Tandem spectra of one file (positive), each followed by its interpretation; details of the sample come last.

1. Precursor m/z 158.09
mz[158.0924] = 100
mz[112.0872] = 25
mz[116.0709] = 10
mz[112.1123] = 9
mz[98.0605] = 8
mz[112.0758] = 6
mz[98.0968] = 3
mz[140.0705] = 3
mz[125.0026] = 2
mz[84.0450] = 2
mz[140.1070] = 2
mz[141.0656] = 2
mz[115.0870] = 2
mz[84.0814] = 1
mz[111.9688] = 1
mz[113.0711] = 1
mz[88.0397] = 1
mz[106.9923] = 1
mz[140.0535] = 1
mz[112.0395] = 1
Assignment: Unknown. Retention 42 s.

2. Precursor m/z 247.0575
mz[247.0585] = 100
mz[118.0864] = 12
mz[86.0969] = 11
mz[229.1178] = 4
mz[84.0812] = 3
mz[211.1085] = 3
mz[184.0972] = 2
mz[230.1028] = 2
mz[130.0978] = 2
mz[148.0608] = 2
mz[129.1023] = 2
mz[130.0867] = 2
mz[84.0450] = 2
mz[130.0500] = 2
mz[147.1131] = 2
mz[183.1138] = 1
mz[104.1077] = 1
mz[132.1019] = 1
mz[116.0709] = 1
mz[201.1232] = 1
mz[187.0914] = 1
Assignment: Small ions: 130.0500 C5H8NO3+, 118.0864 C5H12NO2+, 116.0709 C5H10NO2+, 84.0450 C4H6NO+. Retention 32 s.

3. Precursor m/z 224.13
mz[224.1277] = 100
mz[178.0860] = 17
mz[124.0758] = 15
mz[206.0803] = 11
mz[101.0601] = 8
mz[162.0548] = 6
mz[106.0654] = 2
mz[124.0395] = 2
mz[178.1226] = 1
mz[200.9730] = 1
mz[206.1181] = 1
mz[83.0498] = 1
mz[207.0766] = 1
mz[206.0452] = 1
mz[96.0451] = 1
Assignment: Small ions: 124.0758 C7H10NO+, 124.0395 C6H6NO2+, 106.0654 C7H8N+, 101.0601 C5H9O2+, 96.0451 C5H6NO+, 83.0498 C5H7O+. Retention 45 s.

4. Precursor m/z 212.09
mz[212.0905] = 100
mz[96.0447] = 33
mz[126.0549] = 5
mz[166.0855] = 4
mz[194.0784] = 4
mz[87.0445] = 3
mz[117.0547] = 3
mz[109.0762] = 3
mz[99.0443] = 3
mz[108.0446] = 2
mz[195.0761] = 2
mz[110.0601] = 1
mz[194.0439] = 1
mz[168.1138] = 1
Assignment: Small ions: 126.0549 C6H8NO2+, 117.0547 C5H9O3+, 109.0762 C6H9N2+, 108.0446 C6H6NO+, 99.0443 C5H7O2+, 87.0445 C4H7O2+. Retention 34 s.

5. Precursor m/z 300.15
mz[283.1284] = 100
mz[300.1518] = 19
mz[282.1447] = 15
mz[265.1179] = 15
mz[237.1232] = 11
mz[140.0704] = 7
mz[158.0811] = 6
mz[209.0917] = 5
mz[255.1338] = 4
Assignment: No annotation. Retention 46 s.

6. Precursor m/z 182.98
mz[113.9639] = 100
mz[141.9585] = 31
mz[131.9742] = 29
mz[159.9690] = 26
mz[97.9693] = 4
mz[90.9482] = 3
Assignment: Likely inorganic or metal-containing ion. (p = 0.80). Retention 11 s.

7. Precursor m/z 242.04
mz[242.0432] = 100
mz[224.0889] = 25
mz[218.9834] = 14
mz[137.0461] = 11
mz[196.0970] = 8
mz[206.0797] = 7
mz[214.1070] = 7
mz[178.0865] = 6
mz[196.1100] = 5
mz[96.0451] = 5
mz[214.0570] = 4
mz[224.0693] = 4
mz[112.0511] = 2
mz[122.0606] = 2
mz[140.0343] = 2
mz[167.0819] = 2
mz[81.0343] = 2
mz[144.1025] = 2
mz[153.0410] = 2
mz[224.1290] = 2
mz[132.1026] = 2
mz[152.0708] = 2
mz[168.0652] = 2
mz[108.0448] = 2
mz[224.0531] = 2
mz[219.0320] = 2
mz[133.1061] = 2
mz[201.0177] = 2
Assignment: Small ions: 140.0343 C6H6NO3+. Retention 40 s.

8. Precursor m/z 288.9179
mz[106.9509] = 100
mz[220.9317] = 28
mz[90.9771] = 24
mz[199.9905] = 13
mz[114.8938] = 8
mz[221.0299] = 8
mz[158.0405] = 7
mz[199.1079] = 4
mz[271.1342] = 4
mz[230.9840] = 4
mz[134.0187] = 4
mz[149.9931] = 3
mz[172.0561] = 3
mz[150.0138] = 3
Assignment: Likely inorganic or metal-containing ion. (p = 0.80). Retention 30 s.

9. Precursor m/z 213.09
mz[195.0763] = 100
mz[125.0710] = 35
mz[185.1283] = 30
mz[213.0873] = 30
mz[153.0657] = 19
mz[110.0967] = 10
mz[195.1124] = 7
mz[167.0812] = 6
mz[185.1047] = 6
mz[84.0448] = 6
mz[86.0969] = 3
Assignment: Small ions: 110.0967 C7H12N+. Retention 50 s.

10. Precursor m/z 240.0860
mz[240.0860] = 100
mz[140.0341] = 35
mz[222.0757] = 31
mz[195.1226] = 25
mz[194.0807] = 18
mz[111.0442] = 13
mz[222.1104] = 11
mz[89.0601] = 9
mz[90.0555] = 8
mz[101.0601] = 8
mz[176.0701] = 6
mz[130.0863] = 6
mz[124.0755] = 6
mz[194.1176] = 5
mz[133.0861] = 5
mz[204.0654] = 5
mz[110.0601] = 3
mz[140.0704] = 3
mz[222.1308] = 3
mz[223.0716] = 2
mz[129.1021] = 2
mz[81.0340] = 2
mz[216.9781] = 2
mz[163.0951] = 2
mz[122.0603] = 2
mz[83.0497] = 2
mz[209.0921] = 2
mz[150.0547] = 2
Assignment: Small ions: 140.0704 C7H10NO2+, 140.0341 C6H6NO3+, 133.0861 C6H13O3+, 130.0863 C6H12NO2+, 124.0755 C7H10NO+, 111.0442 C6H7O2+, 110.0601 C6H8NO+, 101.0601 C5H9O2+, 90.0555 C3H8NO2+, 89.0601 C4H9O2+, 81.0340 C5H5O+. Commonly read as 133.0861 (polyethylene glycol unit), 89.0601 (polyethylene glycol unit), though other structures fit. Retention 51 s.

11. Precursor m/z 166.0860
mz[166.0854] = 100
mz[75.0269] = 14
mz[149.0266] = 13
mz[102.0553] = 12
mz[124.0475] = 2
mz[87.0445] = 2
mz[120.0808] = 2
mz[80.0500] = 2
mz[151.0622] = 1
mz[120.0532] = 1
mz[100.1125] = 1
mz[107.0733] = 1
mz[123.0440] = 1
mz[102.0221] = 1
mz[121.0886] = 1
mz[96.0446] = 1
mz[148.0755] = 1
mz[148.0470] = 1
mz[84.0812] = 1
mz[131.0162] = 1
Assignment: Small ions: 123.0440 C7H7O2+, 120.0808 C8H10N+, 102.0553 C4H8NO2+, 100.1125 C6H14N+, 87.0445 C4H7O2+, 80.0500 C5H6N+. Retention 33 s.

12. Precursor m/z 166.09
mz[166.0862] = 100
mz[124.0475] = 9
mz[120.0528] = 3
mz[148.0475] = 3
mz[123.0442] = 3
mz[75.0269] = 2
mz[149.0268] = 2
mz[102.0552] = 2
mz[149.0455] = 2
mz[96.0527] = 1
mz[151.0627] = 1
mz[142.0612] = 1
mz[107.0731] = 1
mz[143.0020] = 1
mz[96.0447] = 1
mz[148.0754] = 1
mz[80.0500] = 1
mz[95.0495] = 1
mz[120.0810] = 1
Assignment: Unassigned. Retention 42 s.

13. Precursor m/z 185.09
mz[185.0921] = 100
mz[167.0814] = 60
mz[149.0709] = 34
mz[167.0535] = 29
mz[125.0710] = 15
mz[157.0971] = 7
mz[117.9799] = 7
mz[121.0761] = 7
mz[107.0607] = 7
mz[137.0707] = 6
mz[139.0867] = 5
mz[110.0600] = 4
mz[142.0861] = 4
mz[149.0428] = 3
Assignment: Small ions: 167.0814 C8H11N2O2+, 142.0861 C7H12NO2+, 137.0707 C7H9N2O+. Retention 46 s.

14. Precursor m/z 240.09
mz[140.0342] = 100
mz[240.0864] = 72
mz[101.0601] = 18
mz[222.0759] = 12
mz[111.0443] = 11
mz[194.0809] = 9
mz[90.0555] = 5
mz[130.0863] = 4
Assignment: Small ions: 101.0601 C5H9O2+. Retention 44 s.

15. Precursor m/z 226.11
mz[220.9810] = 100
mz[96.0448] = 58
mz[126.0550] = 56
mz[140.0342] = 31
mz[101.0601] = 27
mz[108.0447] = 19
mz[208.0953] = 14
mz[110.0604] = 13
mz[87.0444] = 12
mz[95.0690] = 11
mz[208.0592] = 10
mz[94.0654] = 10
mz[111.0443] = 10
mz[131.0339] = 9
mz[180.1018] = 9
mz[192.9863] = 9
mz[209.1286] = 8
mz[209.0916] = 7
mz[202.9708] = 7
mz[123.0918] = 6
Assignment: Small ions: 123.0918 C7H11N2+, 94.0654 C6H8N+. Retention 36 s.

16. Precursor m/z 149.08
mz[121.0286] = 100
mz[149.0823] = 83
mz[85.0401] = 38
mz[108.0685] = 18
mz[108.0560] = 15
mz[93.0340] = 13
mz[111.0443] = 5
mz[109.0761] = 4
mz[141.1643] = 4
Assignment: Unassigned. Retention 8 s.

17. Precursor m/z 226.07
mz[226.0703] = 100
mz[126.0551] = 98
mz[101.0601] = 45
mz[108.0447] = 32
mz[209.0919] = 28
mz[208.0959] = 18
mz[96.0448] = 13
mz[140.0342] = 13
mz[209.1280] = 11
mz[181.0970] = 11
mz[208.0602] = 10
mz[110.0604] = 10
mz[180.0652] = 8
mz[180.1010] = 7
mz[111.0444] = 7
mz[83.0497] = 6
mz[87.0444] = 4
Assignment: Small ions: 140.0342 C6H6NO3+, 126.0551 C6H8NO2+, 111.0444 C6H7O2+, 110.0604 C6H8NO+, 108.0447 C6H6NO+, 101.0601 C5H9O2+, 96.0448 C5H6NO+, 83.0497 C5H7O+. Retention 44 s.

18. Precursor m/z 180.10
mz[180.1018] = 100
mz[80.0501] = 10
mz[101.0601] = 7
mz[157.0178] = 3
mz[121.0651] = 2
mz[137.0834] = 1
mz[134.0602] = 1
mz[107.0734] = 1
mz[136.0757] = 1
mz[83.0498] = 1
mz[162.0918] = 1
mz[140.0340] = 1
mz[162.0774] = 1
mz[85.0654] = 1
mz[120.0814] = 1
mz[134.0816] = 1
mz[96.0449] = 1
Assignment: Small ions: 136.0757 C8H10NO+, 134.0816 C5H12NO3+, 101.0601 C5H9O2+, 85.0654 C5H9O+, 83.0498 C5H7O+. Retention 42 s.

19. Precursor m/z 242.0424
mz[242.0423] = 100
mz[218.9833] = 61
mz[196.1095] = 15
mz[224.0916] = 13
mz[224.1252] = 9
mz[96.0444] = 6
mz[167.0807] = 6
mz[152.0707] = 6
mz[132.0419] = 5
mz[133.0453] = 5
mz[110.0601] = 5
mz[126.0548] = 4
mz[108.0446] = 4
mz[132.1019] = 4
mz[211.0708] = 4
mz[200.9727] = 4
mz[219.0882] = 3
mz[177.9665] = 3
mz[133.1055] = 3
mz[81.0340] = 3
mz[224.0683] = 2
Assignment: Small ions: 108.0446 C6H6NO+, 96.0444 C5H6NO+. Retention 32 s.

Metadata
Sample origin: Homo sapiens
Acquired on: Q Exactive
Method: Q Exactive
Material: feces
Project: AMG SeedGrant
Keywords: fecal, American gut, uk gut
